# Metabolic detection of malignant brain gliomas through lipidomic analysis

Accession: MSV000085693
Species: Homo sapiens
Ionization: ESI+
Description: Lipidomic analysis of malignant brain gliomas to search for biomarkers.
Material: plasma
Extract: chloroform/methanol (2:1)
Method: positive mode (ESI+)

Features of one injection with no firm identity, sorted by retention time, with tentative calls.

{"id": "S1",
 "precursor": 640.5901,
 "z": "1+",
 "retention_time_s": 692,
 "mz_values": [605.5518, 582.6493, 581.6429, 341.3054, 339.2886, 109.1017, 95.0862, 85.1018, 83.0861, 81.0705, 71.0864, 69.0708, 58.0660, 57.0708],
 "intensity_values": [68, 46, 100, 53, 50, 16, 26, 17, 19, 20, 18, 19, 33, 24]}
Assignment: Ion formula C39H78NO5+; adduct and structure open. Class: Glycerolipids.
Peak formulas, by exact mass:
m/z 605.5518 C39H73O4+ loss of H2O + NH3
m/z 109.1017 C8H13+
m/z 95.0862 C7H11+
m/z 85.1018 C6H13+
m/z 83.0861 C6H11+
m/z 81.0705 C6H9+
m/z 71.0864 C5H11+
m/z 69.0708 C5H9+
m/z 57.0708 C4H9+

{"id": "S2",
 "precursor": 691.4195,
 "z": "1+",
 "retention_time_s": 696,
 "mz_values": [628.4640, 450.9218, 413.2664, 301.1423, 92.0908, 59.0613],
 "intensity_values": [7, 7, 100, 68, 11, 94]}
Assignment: Ion C40H60NaO8+, likely [M+Na]+ of C40H60O8; structure open.

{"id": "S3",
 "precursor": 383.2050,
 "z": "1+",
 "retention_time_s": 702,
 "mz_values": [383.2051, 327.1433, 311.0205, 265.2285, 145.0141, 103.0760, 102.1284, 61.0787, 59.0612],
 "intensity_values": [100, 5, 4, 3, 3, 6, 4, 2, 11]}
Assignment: Best ion formula, uncertain: C18H32NaO7+. This scan alone may not settle the call.

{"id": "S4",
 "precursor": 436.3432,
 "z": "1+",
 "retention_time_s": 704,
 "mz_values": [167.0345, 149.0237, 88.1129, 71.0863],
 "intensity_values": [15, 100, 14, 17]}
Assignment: Ion C26H46NO4+, likely [M+NH4]+ of C26H42O4; structure open. Class: Benzene and substituted derivatives.
Possible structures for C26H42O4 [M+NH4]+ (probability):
0.11 Dinonyl phthalate, CCCCCCCCCOC(=O)c1ccccc1C(=O)OCCCCCCCCC
0.05 Octyl decyl phthalate, CCCCCCCCCCOC(=O)c1ccccc1C(=O)OCCCCCCCC
0.04 1-O-heptyl 2-O-undecyl benzene-1,2-dicarboxylate, CCCCCCCCCCCOC(=O)c1ccccc1C(=O)OCCCCCCC
0.03 bis(2-ethylheptyl) benzene-1,2-dicarboxylate, CCCCCC(CC)COC(=O)c1ccccc1C(=O)OCC(CC)CCCCC
0.77 not listed
Peak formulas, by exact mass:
m/z 167.0345 C8H7O4+
m/z 149.0237 C8H5O3+
m/z 71.0863 C5H11+

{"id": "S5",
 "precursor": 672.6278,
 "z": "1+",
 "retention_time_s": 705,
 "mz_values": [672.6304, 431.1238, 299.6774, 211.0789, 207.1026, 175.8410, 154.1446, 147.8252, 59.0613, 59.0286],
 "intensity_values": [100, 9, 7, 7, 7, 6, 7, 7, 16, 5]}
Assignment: Ion formula C42H83NNaO3+; adduct and structure open. Another ion of the same compound would help confirm this.

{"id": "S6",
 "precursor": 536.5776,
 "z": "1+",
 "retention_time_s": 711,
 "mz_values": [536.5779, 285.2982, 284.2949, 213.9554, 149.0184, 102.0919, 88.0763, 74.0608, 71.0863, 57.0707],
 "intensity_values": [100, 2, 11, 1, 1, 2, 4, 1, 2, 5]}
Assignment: Ion formula C36H74NO+; adduct and structure open. Class: Fatty Acyls.
Peak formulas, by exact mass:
m/z 536.5779 C36H74NO+ precursor
m/z 102.0919 C5H12NO+
m/z 88.0763 C4H10NO+
m/z 74.0608 C3H8NO+
m/z 71.0863 C5H11+
m/z 57.0707 C4H9+

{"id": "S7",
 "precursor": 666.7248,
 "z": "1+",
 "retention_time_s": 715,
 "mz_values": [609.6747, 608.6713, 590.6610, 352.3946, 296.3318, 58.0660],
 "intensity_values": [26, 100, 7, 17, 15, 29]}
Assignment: Formula candidates: C43H92N3O+ (58% of fragment height).

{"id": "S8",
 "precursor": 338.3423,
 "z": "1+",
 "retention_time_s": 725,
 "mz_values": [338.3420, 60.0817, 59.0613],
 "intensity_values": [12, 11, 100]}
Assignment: Best ion formula, uncertain: C22H44NO+. The call may need more than this one scan. Much of the strong signal is not assigned to this ion.

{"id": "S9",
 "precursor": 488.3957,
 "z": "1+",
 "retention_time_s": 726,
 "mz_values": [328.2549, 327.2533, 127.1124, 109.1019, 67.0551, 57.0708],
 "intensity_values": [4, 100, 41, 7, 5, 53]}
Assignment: Best ion formula, uncertain: C27H54NO6+.

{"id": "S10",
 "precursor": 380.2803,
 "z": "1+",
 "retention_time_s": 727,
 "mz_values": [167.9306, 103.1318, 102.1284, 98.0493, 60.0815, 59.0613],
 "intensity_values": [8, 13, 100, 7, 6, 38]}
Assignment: Best ion formula, uncertain: C22H38NO4+. This scan alone may not settle the call.
Peak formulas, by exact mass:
m/z 102.1284 C6H16N+
m/z 60.0815 C3H10N+

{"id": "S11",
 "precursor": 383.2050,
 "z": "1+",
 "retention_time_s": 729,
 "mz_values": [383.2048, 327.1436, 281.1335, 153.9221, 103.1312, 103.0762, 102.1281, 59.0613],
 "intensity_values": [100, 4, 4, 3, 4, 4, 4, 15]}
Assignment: Best ion formula, uncertain: C18H32NaO7+. This scan alone may not settle the call.

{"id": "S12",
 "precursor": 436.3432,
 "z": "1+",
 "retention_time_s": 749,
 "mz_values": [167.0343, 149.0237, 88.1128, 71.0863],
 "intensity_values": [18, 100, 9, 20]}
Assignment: Ion C26H46NO4+, likely [M+NH4]+ of C26H42O4; structure open. Class: Benzene and substituted derivatives.
Possible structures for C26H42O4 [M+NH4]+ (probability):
0.11 Dinonyl phthalate, CCCCCCCCCOC(=O)c1ccccc1C(=O)OCCCCCCCCC
0.05 Octyl decyl phthalate, CCCCCCCCCCOC(=O)c1ccccc1C(=O)OCCCCCCCC
0.04 1-O-heptyl 2-O-undecyl benzene-1,2-dicarboxylate, CCCCCCCCCCCOC(=O)c1ccccc1C(=O)OCCCCCCC
0.03 bis(2-ethylheptyl) benzene-1,2-dicarboxylate, CCCCCC(CC)COC(=O)c1ccccc1C(=O)OCC(CC)CCCCC
0.77 not listed
Peak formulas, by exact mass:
m/z 167.0343 C8H7O4+
m/z 149.0237 C8H5O3+
m/z 71.0863 C5H11+

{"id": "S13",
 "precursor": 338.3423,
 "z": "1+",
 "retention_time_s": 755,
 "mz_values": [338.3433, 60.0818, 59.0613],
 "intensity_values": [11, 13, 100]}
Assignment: Best ion formula, uncertain: C22H44NO+. The call may need more than this one scan. Much of the strong signal is not assigned to this ion.

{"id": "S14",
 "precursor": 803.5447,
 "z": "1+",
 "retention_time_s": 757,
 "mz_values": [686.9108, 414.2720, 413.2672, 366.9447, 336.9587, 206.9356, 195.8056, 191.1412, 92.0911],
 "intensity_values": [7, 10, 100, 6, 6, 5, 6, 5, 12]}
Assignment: Best ion formula, uncertain: C48H76NaO8+. Class: Steroids and steroid derivatives.
Peak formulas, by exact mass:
m/z 413.2672 C24H38NaO4+
m/z 191.1412 C11H20NaO+

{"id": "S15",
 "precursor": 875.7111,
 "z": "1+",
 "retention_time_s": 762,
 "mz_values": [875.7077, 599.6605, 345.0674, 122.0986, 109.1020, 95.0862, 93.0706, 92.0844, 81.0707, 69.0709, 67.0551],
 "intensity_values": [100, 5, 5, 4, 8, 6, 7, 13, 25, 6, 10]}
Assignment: By mass alone: 109.1020 C8H13+, 95.0862 C7H11+, 93.0706 C7H9+, 81.0707 C6H9+, 67.0551 C5H7+.

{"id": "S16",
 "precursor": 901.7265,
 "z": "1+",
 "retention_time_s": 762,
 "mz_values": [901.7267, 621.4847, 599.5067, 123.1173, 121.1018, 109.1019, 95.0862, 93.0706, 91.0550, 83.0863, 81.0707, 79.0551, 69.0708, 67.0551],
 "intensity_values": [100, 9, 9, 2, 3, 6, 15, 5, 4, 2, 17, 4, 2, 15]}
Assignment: Best ion formula, uncertain: C57H98NaO6+.
Peak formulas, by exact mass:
m/z 901.7267 C57H98NaO6+ precursor
m/z 599.5067 C39H67O4+
m/z 123.1173 C9H15+
m/z 121.1018 C9H13+
m/z 109.1019 C8H13+
m/z 95.0862 C7H11+
m/z 93.0706 C7H9+
m/z 91.0550 C7H7+
m/z 83.0863 C6H11+
m/z 81.0707 C6H9+
m/z 79.0551 C6H7+
m/z 69.0708 C5H9+
m/z 67.0551 C5H7+

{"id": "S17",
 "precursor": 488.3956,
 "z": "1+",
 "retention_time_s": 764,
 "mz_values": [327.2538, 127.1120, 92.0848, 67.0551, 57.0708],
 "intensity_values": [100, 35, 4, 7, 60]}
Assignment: Best ion formula, uncertain: C27H54NO6+.
Peak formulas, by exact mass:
m/z 327.2538 C19H35O4+
m/z 127.1120 C8H15O+
m/z 67.0551 C5H7+
m/z 57.0708 C4H9+

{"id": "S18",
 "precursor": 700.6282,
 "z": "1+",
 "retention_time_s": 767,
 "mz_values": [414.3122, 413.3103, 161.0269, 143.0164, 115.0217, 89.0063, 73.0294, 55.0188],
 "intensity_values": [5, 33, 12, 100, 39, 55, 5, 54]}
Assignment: Best ion formula, uncertain: C42H86NO4S+.
Possible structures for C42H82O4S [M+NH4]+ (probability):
0.20 CC(C)CCCCCCCCCCCCCCCOC(=O)CCSCCC(=O)OCCCCCCCCCCCCCCCC(C)C
0.11 octadecyl 3-(3-octadecoxy-3-oxopropyl)sulfanylpropanoate, CCCCCCCCCCCCCCCCCCOC(=O)CCSCCC(=O)OCCCCCCCCCCCCCCCCCC
0.07 CCCCCCCCC(CCCCCCCC)COC(=O)CCSCCC(=O)OCC(CCCCCCCC)CCCCCCCC
0.62 not listed
Peak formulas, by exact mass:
m/z 161.0269 C6H9O3S+
m/z 143.0164 C6H7O2S+
m/z 115.0217 C5H7OS+
m/z 89.0063 C3H5OS+
m/z 73.0294 C3H5O2+
m/z 55.0188 C3H3O+

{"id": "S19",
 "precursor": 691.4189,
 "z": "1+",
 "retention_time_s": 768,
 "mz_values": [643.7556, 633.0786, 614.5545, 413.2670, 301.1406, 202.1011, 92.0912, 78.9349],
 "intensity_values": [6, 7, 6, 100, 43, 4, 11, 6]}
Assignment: Ion C40H60NaO8+, likely [M+Na]+ of C40H60O8; structure open. This scan alone may not settle the call.
Peak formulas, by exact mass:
m/z 413.2670 C24H38NaO4+

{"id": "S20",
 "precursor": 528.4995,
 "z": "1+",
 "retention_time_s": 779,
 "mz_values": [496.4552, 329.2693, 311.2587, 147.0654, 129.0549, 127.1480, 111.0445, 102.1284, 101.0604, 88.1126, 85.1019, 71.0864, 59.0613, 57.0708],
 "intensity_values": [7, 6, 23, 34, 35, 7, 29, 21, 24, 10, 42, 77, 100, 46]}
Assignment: Ion formula C32H66NO4+; adduct and structure open. Class: Fatty Acyls.
Peak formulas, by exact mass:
m/z 329.2693 C19H37O4+
m/z 147.0654 C6H11O4+
m/z 129.0549 C6H9O3+
m/z 127.1480 C9H19+
m/z 111.0445 C6H7O2+
m/z 101.0604 C5H9O2+
m/z 85.1019 C6H13+
m/z 71.0864 C5H11+
m/z 57.0708 C4H9+

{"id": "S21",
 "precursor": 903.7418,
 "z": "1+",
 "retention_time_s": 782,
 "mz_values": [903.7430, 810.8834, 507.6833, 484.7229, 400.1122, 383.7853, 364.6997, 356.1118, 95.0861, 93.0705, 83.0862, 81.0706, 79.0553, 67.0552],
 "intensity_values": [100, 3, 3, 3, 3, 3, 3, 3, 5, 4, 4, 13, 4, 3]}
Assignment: Best ion formula, uncertain: C57H100NaO6+.
Peak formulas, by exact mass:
m/z 903.7430 C57H100NaO6+ precursor
m/z 95.0861 C7H11+
m/z 93.0705 C7H9+
m/z 83.0862 C6H11+
m/z 81.0706 C6H9+
m/z 79.0553 C6H7+
m/z 67.0552 C5H7+

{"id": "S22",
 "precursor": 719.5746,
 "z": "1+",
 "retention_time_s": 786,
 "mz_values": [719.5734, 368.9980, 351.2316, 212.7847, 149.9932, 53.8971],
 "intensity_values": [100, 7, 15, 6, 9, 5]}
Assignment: Best ion formula, uncertain: C49H76NaO2+. This scan alone may not settle the call.

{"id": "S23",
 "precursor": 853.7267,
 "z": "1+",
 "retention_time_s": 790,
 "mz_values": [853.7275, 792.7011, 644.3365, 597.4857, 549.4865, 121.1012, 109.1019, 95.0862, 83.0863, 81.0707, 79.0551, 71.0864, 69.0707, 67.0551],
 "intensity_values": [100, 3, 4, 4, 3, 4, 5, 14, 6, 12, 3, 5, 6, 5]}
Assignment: Ion C53H98NaO6+, likely [M+Na]+ of C53H98O6; structure open. Class: Glycerolipids.
Peak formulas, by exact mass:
m/z 853.7275 C53H98NaO6+ precursor
m/z 549.4865 C33H66NaO4+
m/z 121.1012 C9H13+
m/z 109.1019 C8H13+
m/z 95.0862 C7H11+
m/z 83.0863 C6H11+
m/z 81.0707 C6H9+
m/z 79.0551 C6H7+
m/z 71.0864 C5H11+
m/z 69.0707 C5H9+
m/z 67.0551 C5H7+

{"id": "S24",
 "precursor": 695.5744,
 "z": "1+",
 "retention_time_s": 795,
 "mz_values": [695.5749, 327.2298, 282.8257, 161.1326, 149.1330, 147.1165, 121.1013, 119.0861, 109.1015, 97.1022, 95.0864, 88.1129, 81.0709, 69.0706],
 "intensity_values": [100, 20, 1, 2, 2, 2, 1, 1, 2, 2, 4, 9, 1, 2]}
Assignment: Best ion formula, uncertain: C47H76NaO2+.

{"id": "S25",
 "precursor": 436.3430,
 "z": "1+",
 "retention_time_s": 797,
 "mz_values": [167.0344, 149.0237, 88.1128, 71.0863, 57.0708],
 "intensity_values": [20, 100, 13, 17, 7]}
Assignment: Ion C26H46NO4+, likely [M+NH4]+ of C26H42O4; structure open. Class: Benzene and substituted derivatives.
Possible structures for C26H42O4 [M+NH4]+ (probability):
0.11 Dinonyl phthalate, CCCCCCCCCOC(=O)c1ccccc1C(=O)OCCCCCCCCC
0.05 Octyl decyl phthalate, CCCCCCCCCCOC(=O)c1ccccc1C(=O)OCCCCCCCC
0.04 1-O-heptyl 2-O-undecyl benzene-1,2-dicarboxylate, CCCCCCCCCCCOC(=O)c1ccccc1C(=O)OCCCCCCC
0.03 bis(2-ethylheptyl) benzene-1,2-dicarboxylate, CCCCCC(CC)COC(=O)c1ccccc1C(=O)OCC(CC)CCCCC
0.77 not listed
Peak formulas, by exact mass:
m/z 167.0344 C8H7O4+
m/z 149.0237 C8H5O3+
m/z 71.0863 C5H11+
m/z 57.0708 C4H9+

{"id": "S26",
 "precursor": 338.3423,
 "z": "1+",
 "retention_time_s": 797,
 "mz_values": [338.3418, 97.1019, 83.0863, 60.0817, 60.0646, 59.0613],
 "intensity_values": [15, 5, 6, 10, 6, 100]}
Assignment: Best ion formula, uncertain: C22H44NO+. The call may need more than this one scan. Much of the strong signal is not assigned to this ion.

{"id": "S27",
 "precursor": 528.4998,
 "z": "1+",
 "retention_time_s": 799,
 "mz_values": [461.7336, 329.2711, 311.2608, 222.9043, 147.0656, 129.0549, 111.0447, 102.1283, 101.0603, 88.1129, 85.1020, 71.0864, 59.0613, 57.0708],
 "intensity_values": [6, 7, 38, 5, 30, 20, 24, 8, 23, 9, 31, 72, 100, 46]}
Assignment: Ion C32H66NO4+, likely [M+NH4]+ of C32H62O4; structure open. Class: Fatty Acyls.
Possible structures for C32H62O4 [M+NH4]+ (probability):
0.16 bis(11-methyldodecyl) hexanedioate, CC(C)CCCCCCCCCCOC(=O)CCCCC(=O)OCCCCCCCCCCC(C)C
0.12 ditridecyl hexanedioate, CCCCCCCCCCCCCOC(=O)CCCCC(=O)OCCCCCCCCCCCCC
0.72 not listed
Peak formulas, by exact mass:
m/z 329.2711 C19H37O4+
m/z 147.0656 C6H11O4+
m/z 129.0549 C6H9O3+
m/z 111.0447 C6H7O2+
m/z 101.0603 C5H9O2+
m/z 85.1020 C6H13+
m/z 71.0864 C5H11+
m/z 57.0708 C4H9+

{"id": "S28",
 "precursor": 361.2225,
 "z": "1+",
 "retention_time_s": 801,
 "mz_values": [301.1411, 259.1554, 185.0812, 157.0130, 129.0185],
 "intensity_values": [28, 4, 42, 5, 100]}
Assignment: [M+H]+ of C18H32O7, probably Tributyl citrate, CCCCOC(=O)CC(O)(CC(=O)OCCCC)C(=O)OCCCC. Class: Carboxylic acids and derivatives.
Possible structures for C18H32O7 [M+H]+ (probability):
0.87 Tributyl citrate, CCCCOC(=O)CC(O)(CC(=O)OCCCC)C(=O)OCCCC
0.04 tris(2-methylpropyl) 2-hydroxypropane-1,2,3-tricarboxylate, CC(C)COC(=O)CC(O)(CC(=O)OCC(C)C)C(=O)OCC(C)C
0.09 not listed
Peak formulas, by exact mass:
m/z 259.1554 C13H23O5+
m/z 185.0812 C9H13O4+
m/z 157.0130 C6H5O5+
m/z 129.0185 C5H5O4+

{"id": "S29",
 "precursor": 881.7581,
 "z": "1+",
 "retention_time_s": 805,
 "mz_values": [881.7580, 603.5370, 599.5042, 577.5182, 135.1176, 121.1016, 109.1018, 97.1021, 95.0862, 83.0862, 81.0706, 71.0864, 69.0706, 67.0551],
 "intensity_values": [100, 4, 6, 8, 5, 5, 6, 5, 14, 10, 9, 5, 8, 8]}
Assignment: Ion C55H102NaO6+, likely [M+Na]+ of C55H102O6; structure open. Class: Glycerolipids.
Peak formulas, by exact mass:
m/z 881.7580 C55H102NaO6+ precursor
m/z 577.5182 C35H70NaO4+
m/z 135.1176 C10H15+
m/z 121.1016 C9H13+
m/z 109.1018 C8H13+
m/z 97.1021 C7H13+
m/z 95.0862 C7H11+
m/z 83.0862 C6H11+
m/z 81.0706 C6H9+
m/z 71.0864 C5H11+
m/z 69.0706 C5H9+
m/z 67.0551 C5H7+
